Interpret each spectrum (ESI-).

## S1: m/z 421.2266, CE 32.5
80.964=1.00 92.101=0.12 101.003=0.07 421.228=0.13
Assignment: Likely formula C20H38O7S ([M-H]-, ion C20H37O7S-). Much of the strong signal is not assigned to this ion. Retention 2.1 min.

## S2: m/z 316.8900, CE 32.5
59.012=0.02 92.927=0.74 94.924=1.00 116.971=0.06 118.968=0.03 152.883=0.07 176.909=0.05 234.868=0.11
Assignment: Likely inorganic or metal-containing ion. Retention 0.3 min.

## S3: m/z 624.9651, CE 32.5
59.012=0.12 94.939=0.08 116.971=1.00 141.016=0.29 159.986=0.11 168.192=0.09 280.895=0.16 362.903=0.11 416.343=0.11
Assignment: Likely inorganic or metal-containing ion. Retention 0.4 min.

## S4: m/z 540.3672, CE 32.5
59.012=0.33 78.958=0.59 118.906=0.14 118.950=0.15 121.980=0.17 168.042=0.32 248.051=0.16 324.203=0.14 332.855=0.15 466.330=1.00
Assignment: Best ion formula, uncertain: C26H55NO8P-. Retention 2.5 min.

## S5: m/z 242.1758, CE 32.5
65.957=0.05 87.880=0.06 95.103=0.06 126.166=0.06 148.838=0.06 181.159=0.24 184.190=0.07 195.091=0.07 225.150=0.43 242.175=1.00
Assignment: Best ion formula, uncertain: C13H24NO3-. Retention 0.4 min.

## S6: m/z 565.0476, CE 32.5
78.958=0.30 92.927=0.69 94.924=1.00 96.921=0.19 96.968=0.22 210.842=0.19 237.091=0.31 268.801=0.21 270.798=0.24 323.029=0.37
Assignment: Likely formula C15H24N2O17P2 ([M-H]-, ion C15H23N2O17P2-). Much of the strong signal is not assigned to this ion. Retention 0.2 min.

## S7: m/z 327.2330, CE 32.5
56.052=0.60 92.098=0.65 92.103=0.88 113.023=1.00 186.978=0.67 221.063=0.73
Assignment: Ion formula C22H31O2-; adduct and structure open. A better scan would help confirm this. Much of the strong signal is not assigned to this ion. Retention 2.5 min.

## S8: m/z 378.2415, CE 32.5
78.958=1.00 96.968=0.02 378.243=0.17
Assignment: Ion formula C18H37NO5P-; adduct and structure open. Much of the strong signal is not assigned to this ion. Retention 2.3 min.

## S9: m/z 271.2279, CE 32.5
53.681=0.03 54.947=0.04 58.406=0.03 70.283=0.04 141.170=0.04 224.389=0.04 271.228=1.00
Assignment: Best ion formula, uncertain: C16H31O3-. A better scan would help confirm this. Retention 1.8 min.

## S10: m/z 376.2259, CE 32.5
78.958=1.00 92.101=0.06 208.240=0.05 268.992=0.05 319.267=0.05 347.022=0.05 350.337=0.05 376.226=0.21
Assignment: Best ion formula, uncertain: C18H35NO5P-. A better scan would help confirm this. Much of the strong signal is not assigned to this ion. Retention 2.0 min.

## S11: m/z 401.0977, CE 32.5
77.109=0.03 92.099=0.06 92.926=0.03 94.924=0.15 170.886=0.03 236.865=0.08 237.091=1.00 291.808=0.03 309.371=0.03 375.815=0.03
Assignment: No annotation. Retention 0.4 min.

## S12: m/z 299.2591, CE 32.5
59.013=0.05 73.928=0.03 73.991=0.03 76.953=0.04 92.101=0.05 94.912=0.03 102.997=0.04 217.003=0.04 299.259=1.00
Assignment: Best ion formula, uncertain: C18H35O3-. Retention 2.1 min.

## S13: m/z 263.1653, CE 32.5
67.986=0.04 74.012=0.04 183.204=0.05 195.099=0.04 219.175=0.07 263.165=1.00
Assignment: Ion formula C16H23O3-; adduct and structure open. Retention 1.7 min.

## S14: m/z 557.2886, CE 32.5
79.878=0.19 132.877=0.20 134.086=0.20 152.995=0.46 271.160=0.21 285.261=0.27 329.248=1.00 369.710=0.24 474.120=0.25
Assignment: Ion formula C28H46O9P-; adduct and structure open. Retention 2.2 min.

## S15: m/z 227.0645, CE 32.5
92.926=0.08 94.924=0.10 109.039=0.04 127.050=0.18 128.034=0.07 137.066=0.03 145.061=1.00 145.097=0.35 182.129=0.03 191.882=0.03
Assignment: No confident match or formula. Retention 0.3 min.

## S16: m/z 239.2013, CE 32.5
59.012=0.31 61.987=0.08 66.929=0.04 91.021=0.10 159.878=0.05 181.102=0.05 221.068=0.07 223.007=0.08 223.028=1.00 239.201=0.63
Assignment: Likely formula C15H28O2 ([M-H]-, ion C15H27O2-). Much of the strong signal is not assigned to this ion. Retention 2.4 min.

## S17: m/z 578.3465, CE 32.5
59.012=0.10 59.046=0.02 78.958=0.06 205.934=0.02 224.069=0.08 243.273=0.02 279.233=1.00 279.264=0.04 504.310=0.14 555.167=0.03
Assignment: A weak lead: LPC 18:2, C26H50NO7P, [M+CH3COO]-. A better scan would help confirm this. Retention 2.3 min.
Peaks:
224.069: C7H15NO5P-

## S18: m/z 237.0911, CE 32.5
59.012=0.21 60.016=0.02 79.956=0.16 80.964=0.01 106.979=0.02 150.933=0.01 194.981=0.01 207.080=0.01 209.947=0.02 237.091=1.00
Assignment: Likely 4-(2-Hydroxyethyl)-1-piperazineethanesulfonic acid, O=S(=O)(O)CCN1CCN(CCO)CC1 (C8H18N2O4S, [M-H]-). Retention 1.0 min.

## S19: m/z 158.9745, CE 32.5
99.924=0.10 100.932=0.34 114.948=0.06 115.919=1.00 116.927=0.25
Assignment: Likely inorganic or metal-containing ion. Retention 1.4 min.

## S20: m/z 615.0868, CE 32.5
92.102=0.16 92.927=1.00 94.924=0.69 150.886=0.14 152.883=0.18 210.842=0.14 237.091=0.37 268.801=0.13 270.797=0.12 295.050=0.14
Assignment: Likely inorganic or metal-containing ion. The spectrum may be mixed. Retention 0.3 min.

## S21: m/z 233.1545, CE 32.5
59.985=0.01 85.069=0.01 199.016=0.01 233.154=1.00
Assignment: Best ion formula, uncertain: C15H21O2-. Retention 2.0 min.

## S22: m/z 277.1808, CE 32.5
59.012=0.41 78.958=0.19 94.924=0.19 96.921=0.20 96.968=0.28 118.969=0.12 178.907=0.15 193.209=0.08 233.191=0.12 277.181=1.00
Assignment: Best ion formula, uncertain: C17H25O3-. A better scan would help confirm this. Retention 0.4 min.

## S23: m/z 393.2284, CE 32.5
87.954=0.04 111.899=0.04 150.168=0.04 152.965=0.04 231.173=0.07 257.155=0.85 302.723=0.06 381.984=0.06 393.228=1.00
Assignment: Best ion formula, uncertain: C22H33O6-. Retention 1.7 min.

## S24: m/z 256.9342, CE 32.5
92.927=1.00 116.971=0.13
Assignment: Likely inorganic or metal-containing ion. A better scan would help confirm this. Retention 0.3 min.

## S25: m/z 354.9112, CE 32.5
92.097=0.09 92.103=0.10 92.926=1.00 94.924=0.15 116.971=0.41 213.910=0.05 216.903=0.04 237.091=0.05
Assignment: Likely inorganic or metal-containing ion. Retention 0.4 min.

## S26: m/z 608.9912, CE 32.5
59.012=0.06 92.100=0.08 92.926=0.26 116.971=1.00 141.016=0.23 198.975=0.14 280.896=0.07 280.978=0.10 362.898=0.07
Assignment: Likely inorganic or metal-containing ion. Retention 0.3 min.

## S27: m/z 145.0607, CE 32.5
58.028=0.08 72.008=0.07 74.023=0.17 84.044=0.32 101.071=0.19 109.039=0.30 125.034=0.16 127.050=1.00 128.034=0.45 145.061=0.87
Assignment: Neutral losses: NH3 to 128.034, H2O to 127.050, 2 H2O to 109.039, CO2 to 101.071. Retention 0.3 min.

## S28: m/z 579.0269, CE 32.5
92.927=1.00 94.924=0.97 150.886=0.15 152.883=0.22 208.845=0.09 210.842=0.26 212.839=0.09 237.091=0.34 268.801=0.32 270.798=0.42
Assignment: Likely inorganic or metal-containing ion. The spectrum may be mixed. Retention 0.2 min.

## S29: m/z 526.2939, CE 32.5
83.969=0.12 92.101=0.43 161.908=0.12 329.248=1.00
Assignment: Probably LPE 22:5, C27H46NO7P, as [M-H]-. Retention 2.3 min.

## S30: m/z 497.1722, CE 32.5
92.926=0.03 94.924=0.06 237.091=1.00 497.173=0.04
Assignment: Ranked ion formulas (unconfirmed): C29H25N2O6- 0.21. Retention 0.2 min.

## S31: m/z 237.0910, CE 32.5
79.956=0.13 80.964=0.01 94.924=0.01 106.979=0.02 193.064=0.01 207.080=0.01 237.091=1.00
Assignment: Ion formula C8H17N2O4S-; adduct and structure open. A better scan would help confirm this. Retention 0.2 min.

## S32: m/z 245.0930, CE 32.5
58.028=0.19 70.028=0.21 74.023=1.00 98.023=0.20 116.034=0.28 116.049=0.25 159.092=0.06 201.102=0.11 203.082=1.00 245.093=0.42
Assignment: Best ion formula, uncertain: C13H13N2O3-. The call may need more than this one scan. Retention 0.3 min.
Peaks:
98.023: C4H4NO2-
116.034: C4H6NO3-
116.049: C8H6N-
159.092: C10H11N2- (loss of C3H2O3)
201.102: C12H13N2O- (loss of CO2)
203.082: C11H11N2O2- (loss of C2H2O)
245.093: C13H13N2O3- precursor

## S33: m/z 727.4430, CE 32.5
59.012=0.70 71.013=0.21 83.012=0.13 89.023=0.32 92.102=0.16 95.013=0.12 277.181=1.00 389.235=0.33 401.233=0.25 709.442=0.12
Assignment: Best ion formula, uncertain: C42H63O10-. A better scan would help confirm this. Retention 2.6 min.

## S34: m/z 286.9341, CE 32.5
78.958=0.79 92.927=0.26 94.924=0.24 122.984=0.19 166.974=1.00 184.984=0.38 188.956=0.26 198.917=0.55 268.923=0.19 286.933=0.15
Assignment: Ion formula C3H6NaO10P2-; adduct and structure open. Another ion of the same compound would help confirm this. Retention 0.4 min.

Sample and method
Organism or sample type: Homo sapiens
MS platform: Thermo Q Exactive Orbitrap
Run details: extract: MeOH:MeCN:H2O (5:3:2); method: lipidomics, negative mode; material: cultured CD34+-derived reticulocytes
Dataset: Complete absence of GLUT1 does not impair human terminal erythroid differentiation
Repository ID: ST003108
